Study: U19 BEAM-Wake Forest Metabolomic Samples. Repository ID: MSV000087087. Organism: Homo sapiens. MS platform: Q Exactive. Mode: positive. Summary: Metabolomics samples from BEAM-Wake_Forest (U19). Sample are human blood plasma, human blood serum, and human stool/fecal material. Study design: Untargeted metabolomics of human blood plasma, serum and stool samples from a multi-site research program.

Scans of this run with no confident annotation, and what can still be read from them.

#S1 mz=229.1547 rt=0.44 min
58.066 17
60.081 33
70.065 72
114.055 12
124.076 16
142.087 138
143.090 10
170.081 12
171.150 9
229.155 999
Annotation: [M]+ of C11H21N2O3; best candidate, uncertain: Tmap, CC(C(=O)N1CCCC1C(=O)[O-])[N+](C)(C)C. Likely class: Carboxylic acids and derivatives. Confidence 0.70.
Structure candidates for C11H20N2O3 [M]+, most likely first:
  Tmap, CC(C(=O)N1CCCC1C(=O)[O-])[N+](C)(C)C, p=0.70
  other, p=0.30

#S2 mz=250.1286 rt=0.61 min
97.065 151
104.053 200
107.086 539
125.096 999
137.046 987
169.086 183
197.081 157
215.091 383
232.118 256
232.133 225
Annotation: Losses from the precursor: H2O to 232.118, H2O + NH3 to 215.091. Tentative composition C10H20NO6+. Another ion of the same compound would help confirm this. Confidence 0.68.

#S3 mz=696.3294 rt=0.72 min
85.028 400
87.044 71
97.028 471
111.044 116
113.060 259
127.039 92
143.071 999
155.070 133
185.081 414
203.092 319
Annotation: Fragment formulas: 143.071 C7H11O3+, 97.028 C5H5O2+. Ion C27H54NO19+, likely [M+NH4]+ of C27H50O19; structure open. Confidence 0.81.

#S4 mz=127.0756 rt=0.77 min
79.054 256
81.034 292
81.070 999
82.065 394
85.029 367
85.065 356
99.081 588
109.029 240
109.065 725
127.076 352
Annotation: Losses from the precursor: H2O to 109.065, CO to 99.081, C3H6 to 85.029, CH2O2 to 81.070. Ion C7H11O2+, likely [M+H]+ of C7H10O2; structure open. Confidence 0.84.

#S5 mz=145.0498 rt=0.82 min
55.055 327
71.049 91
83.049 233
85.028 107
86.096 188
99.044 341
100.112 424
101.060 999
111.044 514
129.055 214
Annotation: Losses from the precursor: CO2 to 101.060, CH2O2 to 99.044, C2H4O2 to 85.028. Small ions: 129.055 C6H9O3+, 111.044 C6H7O2+, 101.060 C5H9O2+, 99.044 C5H7O2+, 85.028 C4H5O2+, 83.049 C5H7O+, 71.049 C4H7O+, 55.055 C4H7+. No confident formula. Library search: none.

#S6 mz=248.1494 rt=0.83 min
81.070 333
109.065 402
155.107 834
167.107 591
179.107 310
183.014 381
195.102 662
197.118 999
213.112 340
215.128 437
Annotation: Losses from the precursor: H2O + NH3 to 213.112. Main product ions: 195.102 C11H15O3+, 167.107 C10H15O2+, 155.107 C9H15O2+. Composition C11H22NO5+; not identified further. Confidence 0.99.

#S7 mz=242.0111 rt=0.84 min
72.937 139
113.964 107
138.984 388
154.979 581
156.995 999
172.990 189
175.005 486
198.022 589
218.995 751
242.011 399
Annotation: Likely iron adduct ion: FeC8H12NO4+. Confidence 0.91.

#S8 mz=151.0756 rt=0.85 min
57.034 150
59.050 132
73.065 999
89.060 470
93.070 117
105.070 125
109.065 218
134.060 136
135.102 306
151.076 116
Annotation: Losses from the precursor: C2H2O to 109.065, CH2O2 to 105.070. Composition C9H11O2+; not identified further. This scan alone may not settle the call.
